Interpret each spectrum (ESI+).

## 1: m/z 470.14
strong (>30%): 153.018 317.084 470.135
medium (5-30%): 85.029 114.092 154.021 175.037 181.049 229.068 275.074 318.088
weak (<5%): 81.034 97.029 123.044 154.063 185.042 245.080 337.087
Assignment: Low-mass fragments fit 114.092 C6H12NO+, 85.029 C4H5O2+. Elutes at 104 s.

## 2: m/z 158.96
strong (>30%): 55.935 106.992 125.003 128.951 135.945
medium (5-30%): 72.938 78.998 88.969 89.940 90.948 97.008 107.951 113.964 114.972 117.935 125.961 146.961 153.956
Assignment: Reads as inorganic or metal-containing ion. (p = 0.80). Elutes at 104 s.

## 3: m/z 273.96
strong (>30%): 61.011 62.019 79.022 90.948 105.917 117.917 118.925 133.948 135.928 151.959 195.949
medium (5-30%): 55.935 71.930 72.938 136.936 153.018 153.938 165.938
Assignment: Reads as inorganic or metal-containing ion. (p = 0.80). Elutes at 105 s.

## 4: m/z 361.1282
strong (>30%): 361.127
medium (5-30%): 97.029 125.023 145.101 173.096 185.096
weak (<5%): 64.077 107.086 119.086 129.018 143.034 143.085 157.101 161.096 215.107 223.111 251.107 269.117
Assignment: Low-mass fragments fit 157.101 C12H13+, 143.085 C11H11+, 129.018 C5H5O4+, 125.023 C6H5O3+, 119.086 C9H11+, 107.086 C8H11+, 97.029 C5H5O2+. Elutes at 106 s.

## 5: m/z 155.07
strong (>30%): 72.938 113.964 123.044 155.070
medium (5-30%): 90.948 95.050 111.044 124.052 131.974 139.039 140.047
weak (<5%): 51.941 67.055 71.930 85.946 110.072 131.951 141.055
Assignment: Low-mass fragments fit 139.039 C7H7O3+, 123.044 C7H7O2+, 111.044 C6H7O2+, 95.050 C6H7O+. Elutes at 107 s.

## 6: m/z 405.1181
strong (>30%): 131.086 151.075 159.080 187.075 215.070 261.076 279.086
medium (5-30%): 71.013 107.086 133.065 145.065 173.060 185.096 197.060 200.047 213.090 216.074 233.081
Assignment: Probably not a sample metabolite as such: calcium adduct ion, CaC17H23N3O6+. (p = 0.60). Elutes at 108 s.

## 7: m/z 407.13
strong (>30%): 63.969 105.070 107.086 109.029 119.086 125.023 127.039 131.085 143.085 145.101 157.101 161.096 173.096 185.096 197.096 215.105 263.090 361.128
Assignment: Low-mass fragments fit 157.101 C12H13+, 145.101 C11H13+, 131.085 C10H11+, 127.039 C6H7O3+, 119.086 C9H11+, 109.029 C6H5O2+, 107.086 C8H11+, 105.070 C8H9+. Elutes at 108 s.

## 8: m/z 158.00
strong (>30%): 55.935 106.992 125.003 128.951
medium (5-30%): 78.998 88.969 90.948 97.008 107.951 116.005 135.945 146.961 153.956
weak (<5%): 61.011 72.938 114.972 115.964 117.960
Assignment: Reads as inorganic or metal-containing ion. (p = 0.80). Elutes at 109 s.

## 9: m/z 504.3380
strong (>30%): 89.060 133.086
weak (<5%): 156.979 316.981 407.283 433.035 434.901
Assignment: Low-mass fragments fit 133.086 C6H13O3+, 89.060 C4H9O2+. Elutes at 109 s.

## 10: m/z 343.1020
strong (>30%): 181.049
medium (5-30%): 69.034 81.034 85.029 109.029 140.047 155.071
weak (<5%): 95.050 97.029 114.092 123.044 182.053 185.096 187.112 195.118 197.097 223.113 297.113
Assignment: Low-mass fragments fit 155.071 C8H11O3+, 109.029 C6H5O2+, 85.029 C4H5O2+, 81.034 C5H5O+, 69.034 C4H5O+. Elutes at 109 s.

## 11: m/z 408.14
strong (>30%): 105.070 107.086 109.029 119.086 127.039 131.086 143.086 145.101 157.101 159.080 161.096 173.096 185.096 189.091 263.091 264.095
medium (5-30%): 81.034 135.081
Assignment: Low-mass fragments fit 157.101 C12H13+, 145.101 C11H13+, 143.086 C11H11+, 135.081 C9H11O+, 131.086 C10H11+, 127.039 C6H7O3+, 119.086 C9H11+, 109.029 C6H5O2+, 107.086 C8H11+, 105.070 C8H9+, 81.034 C5H5O+. Elutes at 110 s.

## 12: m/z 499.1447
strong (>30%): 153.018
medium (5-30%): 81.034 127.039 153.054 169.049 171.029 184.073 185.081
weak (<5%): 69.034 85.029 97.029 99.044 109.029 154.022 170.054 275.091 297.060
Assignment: Low-mass fragments fit 127.039 C6H7O3+, 81.034 C5H5O+. Elutes at 113 s.

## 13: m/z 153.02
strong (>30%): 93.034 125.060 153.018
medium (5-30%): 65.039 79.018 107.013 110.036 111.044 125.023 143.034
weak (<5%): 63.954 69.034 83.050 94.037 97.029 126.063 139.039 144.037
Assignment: Low-mass fragments fit 125.023 C6H5O3+, 97.029 C5H5O2+, 93.034 C6H5O+, 79.018 C5H3O+, 65.039 C5H5+. Elutes at 114 s.

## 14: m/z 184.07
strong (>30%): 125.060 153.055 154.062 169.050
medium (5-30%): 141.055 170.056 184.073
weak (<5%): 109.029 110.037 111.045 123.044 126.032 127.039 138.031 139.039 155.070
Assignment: Low-mass fragments fit 170.056 C6H8N3O3+, 141.055 C7H9O3+. Elutes at 114 s.

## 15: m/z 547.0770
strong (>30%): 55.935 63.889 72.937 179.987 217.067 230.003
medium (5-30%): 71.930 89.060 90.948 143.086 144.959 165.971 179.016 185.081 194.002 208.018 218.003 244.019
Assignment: Low-mass fragments fit 143.086 C11H11+, 89.060 C4H9O2+. Elutes at 115 s.

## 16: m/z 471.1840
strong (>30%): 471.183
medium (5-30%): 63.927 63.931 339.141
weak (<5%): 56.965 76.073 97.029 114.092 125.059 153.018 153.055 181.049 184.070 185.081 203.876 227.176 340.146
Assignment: Low-mass fragments fit 153.055 C8H9O3+, 114.092 C6H12NO+, 97.029 C5H5O2+. Elutes at 116 s.

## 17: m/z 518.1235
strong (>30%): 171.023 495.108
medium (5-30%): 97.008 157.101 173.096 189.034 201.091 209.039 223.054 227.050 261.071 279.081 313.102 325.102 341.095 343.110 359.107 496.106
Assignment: Low-mass fragments fit 157.101 C12H13+. Elutes at 116 s.

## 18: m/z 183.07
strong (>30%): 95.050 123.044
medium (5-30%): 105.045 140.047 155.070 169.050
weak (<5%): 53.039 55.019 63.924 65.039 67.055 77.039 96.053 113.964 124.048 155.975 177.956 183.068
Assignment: Low-mass fragments fit 105.045 C6H5N2+. Elutes at 118 s.

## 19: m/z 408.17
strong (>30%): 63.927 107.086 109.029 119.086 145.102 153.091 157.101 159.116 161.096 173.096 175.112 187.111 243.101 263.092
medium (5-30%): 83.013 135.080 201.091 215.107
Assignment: Low-mass fragments fit 157.101 C12H13+, 145.102 C11H13+, 135.080 C9H11O+, 119.086 C9H11+, 109.029 C6H5O2+, 107.086 C8H11+, 83.013 C4H3O2+. Elutes at 119 s.

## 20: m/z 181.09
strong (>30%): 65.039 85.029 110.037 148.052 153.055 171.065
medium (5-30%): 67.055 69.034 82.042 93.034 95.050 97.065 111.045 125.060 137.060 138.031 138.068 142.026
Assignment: Unknown. Elutes at 119 s.

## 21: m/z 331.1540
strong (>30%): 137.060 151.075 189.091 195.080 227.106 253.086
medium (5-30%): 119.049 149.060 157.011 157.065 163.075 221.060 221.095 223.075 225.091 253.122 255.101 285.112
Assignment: Unassigned. Elutes at 121 s.

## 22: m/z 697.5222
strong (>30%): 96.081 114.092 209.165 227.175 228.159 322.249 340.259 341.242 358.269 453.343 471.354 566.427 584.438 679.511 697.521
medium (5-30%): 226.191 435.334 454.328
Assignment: Low-mass fragments fit 114.092 C6H12NO+, 96.081 C6H10N+. Elutes at 121 s.

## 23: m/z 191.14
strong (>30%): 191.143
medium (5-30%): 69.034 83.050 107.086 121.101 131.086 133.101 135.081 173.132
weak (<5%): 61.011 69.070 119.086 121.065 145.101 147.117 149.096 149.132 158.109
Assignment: Low-mass fragments fit 149.132 C11H17+, 147.117 C11H15+, 145.101 C11H13+, 133.101 C10H13+, 131.086 C10H11+, 83.050 C5H7O+, 69.070 C5H9+, 69.034 C4H5O+. Elutes at 123 s.

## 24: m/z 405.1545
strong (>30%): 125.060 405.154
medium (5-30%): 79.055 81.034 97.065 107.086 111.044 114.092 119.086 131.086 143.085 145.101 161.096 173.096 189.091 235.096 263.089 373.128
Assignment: Low-mass fragments fit 145.101 C11H13+, 143.085 C11H11+, 131.086 C10H11+, 125.060 C7H9O2+, 119.086 C9H11+, 114.092 C6H12NO+, 111.044 C6H7O2+, 107.086 C8H11+, 97.065 C6H9O+, 81.034 C5H5O+, 79.055 C6H7+. Elutes at 123 s.

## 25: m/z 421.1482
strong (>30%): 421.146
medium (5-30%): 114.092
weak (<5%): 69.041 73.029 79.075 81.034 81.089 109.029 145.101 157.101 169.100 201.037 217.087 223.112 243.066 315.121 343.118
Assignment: Low-mass fragments fit 157.101 C12H13+, 145.101 C11H13+, 114.092 C6H12NO+, 109.029 C6H5O2+, 81.034 C5H5O+, 73.029 C3H5O2+. Elutes at 124 s.

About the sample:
Organism or sample type: Euphorbiaceae
Mass spectrometer: Q-Exactive Plus
Preparation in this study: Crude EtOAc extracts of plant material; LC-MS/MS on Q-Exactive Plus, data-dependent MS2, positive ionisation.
Run details: material: plant crude extract; setting: New Caledonia; extract: ethyl acetate; method: Q-Exactive Plus, ddMS2, positive mode
Dataset: New Caledonian Euphorbiaceae part2
Accession: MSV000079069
